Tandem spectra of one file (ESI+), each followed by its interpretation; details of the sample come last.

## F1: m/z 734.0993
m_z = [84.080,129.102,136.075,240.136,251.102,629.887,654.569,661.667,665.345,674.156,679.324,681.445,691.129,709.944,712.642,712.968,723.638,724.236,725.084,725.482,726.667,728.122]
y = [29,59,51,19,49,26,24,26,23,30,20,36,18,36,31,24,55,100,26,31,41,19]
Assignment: Fragments with one fitting formula: 84.080 C5H10N+. Commonly read as 84.080 (lysine or pipecolate immonium), though other structures fit. The spectrum may be mixed. RT = 5.5 min Energy setting: 15.

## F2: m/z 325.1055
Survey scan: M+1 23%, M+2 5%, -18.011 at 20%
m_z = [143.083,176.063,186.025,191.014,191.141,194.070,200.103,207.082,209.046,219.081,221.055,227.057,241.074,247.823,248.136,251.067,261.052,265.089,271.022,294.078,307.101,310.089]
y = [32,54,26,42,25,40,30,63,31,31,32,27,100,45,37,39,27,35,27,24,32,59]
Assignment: Tentative composition C19H17O5+. Possibly formed in the source. Much of the strong signal is not assigned to this ion. RT = 5.3 min Energy setting: 15.

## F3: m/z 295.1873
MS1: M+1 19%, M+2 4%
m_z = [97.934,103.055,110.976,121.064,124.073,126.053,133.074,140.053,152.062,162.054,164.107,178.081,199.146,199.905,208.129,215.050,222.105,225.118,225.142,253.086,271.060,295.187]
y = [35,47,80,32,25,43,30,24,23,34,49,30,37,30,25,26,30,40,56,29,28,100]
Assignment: Unknown. RT = 5.1 min Energy setting: 15.

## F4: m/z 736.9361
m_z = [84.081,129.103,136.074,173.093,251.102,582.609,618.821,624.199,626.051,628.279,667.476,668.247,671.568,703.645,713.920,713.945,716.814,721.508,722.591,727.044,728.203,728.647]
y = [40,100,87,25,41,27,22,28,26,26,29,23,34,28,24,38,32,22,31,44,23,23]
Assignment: Fragments with one fitting formula: 129.103 C6H13N2O+, 84.081 C5H10N+. Commonly read as 84.081 (lysine or pipecolate immonium), though other structures fit. The spectrum may be mixed. RT = 5.6 min Energy setting: 15.

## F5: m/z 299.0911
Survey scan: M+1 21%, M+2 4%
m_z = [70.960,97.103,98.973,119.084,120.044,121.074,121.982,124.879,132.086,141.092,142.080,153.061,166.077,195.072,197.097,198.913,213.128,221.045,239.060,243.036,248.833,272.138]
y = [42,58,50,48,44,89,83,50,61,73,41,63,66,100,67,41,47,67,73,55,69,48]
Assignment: Tentative composition C17H15O5+. This scan alone may not settle the call. Much of the strong signal is not assigned to this ion. RT = 4.9 min Energy setting: 15.

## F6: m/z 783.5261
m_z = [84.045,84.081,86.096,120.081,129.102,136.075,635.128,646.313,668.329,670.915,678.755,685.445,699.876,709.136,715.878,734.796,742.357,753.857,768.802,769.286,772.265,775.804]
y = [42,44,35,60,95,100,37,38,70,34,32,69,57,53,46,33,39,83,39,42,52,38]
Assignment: Fragments with one fitting formula: 120.081 C8H10N+, 86.096 C5H12N+, 84.081 C5H10N+, 84.045 C4H6NO+. Commonly read as 120.081 (phenylalanine immonium), 86.096 (leucine or isoleucine immonium), 84.081 (lysine or pipecolate immonium), though other structures fit. The spectrum may be mixed. RT = 6.0 min Energy setting: 15.

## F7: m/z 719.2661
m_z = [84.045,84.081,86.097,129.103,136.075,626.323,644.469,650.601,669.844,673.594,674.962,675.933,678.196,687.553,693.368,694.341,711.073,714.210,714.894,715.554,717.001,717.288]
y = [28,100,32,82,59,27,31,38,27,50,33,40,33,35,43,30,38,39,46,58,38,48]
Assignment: Fragments with one fitting formula: 129.103 C6H13N2O+, 86.097 C5H12N+, 84.081 C5H10N+, 84.045 C4H6NO+. Commonly read as 86.097 (leucine or isoleucine immonium), 84.081 (lysine or pipecolate immonium), 84.045 (glutamate or glutamine fragment), though other structures fit. The spectrum may be mixed. RT = 5.7 min Energy setting: 15.

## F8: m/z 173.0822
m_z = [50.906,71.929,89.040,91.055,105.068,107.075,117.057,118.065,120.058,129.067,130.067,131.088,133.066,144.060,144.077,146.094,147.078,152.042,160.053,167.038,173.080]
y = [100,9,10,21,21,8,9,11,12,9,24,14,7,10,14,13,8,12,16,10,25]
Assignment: Fragments with one fitting formula: 118.065 C8H8N+. RT = 5.2 min Energy setting: 15.

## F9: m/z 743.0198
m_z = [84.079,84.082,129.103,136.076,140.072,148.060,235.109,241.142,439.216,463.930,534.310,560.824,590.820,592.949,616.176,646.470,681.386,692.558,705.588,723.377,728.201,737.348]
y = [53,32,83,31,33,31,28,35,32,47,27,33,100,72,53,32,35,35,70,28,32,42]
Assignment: Fragments with one fitting formula: 136.076 C8H10NO+, 129.103 C6H13N2O+. Commonly read as 136.076 (tyrosine immonium), though other structures fit. The spectrum may be mixed. RT = 5.5 min Energy setting: 15.

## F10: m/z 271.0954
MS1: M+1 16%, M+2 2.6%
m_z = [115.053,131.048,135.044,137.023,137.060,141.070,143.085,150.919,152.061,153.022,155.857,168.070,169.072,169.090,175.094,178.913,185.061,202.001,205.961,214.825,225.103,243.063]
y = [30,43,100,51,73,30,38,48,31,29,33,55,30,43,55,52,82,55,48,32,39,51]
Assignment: Ion formula C16H15O4+; adduct and structure open. Much of the strong signal is not assigned to this ion. RT = 5.0 min Energy setting: 15.

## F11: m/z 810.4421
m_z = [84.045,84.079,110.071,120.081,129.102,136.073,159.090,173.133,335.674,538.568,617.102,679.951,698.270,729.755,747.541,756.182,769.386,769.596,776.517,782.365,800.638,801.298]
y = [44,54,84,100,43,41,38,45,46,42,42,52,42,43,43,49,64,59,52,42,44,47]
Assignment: Fragments with one fitting formula: 173.133 C13H17+, 120.081 C8H10N+, 84.045 C4H6NO+. Commonly read as 120.081 (phenylalanine immonium), 84.045 (glutamate or glutamine fragment), though other structures fit. The spectrum may be mixed. RT = 6.2 min Energy setting: 15.

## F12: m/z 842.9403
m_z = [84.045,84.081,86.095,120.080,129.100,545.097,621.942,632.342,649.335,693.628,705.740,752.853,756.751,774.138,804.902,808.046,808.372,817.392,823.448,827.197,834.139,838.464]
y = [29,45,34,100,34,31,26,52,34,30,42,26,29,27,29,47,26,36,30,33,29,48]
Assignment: Fragments with one fitting formula: 120.080 C8H10N+, 84.081 C5H10N+, 84.045 C4H6NO+. Commonly read as 120.080 (phenylalanine immonium), 84.081 (lysine or pipecolate immonium), 84.045 (glutamate or glutamine fragment), though other structures fit. The spectrum may be mixed. RT = 6.2 min Energy setting: 15.

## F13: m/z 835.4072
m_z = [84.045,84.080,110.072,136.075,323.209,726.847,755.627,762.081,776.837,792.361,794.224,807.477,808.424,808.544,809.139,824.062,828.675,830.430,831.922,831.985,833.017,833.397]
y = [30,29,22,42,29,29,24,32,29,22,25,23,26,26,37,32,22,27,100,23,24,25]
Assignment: Fragments with one fitting formula: 84.080 C5H10N+, 84.045 C4H6NO+. Commonly read as 84.080 (lysine or pipecolate immonium), 84.045 (glutamate or glutamine fragment), though other structures fit. The spectrum may be mixed. RT = 5.9 min Energy setting: 15.

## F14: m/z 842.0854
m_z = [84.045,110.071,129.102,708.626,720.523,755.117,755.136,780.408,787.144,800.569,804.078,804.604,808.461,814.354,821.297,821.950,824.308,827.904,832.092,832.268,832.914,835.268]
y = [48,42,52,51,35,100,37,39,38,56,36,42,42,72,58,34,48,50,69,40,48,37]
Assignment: Fragments with one fitting formula: 84.045 C4H6NO+. Commonly read as 84.045 (glutamate or glutamine fragment), though other structures fit. The spectrum may be mixed. RT = 5.9 min Energy setting: 15.

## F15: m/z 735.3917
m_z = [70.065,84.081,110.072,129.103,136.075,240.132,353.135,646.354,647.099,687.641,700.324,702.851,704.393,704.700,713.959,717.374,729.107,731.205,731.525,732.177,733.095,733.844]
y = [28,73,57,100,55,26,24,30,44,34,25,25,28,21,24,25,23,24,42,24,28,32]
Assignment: Fragments with one fitting formula: 129.103 C6H13N2O+, 84.081 C5H10N+, 70.065 C4H8N+. Commonly read as 84.081 (lysine or pipecolate immonium), 70.065 (proline immonium), though other structures fit. The spectrum may be mixed. RT = 5.8 min Energy setting: 15.

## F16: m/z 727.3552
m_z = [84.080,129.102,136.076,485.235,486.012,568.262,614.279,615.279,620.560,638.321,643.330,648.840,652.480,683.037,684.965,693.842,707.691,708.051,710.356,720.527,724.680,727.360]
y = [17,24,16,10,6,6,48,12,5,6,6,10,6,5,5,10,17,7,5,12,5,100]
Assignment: Fragments with one fitting formula: 136.076 C8H10NO+, 84.080 C5H10N+. Commonly read as 136.076 (tyrosine immonium), 84.080 (lysine or pipecolate immonium), though other structures fit. The spectrum may be mixed. RT = 5.6 min Energy setting: 15.

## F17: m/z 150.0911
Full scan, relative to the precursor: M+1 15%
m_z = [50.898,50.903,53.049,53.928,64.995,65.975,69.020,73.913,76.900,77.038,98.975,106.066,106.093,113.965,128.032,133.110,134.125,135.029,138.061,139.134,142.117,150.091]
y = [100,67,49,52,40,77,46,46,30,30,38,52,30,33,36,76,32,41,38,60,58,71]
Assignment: Tentative composition C9H12NO+. Much of the strong signal is not assigned to this ion. RT = 4.9 min Energy setting: 15.

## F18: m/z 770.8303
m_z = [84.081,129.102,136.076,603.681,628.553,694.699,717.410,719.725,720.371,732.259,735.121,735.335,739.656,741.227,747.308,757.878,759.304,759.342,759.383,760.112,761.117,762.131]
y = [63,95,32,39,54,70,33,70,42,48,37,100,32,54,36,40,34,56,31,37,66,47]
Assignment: Fragments with one fitting formula: 136.076 C8H10NO+, 84.081 C5H10N+. Commonly read as 136.076 (tyrosine immonium), 84.081 (lysine or pipecolate immonium), though other structures fit. The spectrum may be mixed. RT = 5.7 min Energy setting: 15.

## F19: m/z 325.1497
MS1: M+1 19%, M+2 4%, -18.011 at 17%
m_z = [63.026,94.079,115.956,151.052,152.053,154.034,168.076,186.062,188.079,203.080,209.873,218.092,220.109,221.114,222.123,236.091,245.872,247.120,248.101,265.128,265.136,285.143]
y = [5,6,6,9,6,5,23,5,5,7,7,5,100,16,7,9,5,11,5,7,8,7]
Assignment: Fragments with one fitting formula: 168.076 C7H10N3O2+. Formula candidates: C14H21N4O5+ 0.43. RT = 4.7 min Energy setting: 15.

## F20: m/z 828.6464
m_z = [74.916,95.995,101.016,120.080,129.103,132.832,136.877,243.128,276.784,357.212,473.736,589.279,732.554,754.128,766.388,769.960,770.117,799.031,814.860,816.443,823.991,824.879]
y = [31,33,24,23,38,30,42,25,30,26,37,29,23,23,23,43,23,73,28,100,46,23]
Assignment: Fragments with one fitting formula: 129.103 C6H13N2O+, 120.080 C8H10N+. Commonly read as 120.080 (phenylalanine immonium), though other structures fit. The spectrum may be mixed. RT = 6.0 min Energy setting: 15.

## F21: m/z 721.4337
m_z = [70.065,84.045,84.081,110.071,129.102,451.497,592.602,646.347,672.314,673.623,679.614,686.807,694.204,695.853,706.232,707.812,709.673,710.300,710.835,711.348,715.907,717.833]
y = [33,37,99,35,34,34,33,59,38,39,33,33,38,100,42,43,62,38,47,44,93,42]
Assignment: Fragments with one fitting formula: 84.081 C5H10N+, 70.065 C4H8N+. Commonly read as 84.081 (lysine or pipecolate immonium), 70.065 (proline immonium), though other structures fit. The spectrum may be mixed. RT = 5.8 min Energy setting: 15.

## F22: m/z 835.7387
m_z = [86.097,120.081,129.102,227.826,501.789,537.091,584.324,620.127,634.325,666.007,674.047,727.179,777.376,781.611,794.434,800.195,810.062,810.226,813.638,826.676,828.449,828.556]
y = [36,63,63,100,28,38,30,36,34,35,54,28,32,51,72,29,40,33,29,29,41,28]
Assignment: Fragments with one fitting formula: 120.081 C8H10N+, 86.097 C5H12N+. Commonly read as 120.081 (phenylalanine immonium), 86.097 (leucine or isoleucine immonium), though other structures fit. The spectrum may be mixed. RT = 6.3 min Energy setting: 15.

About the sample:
MS platform: Waters SYNAPT G2-S
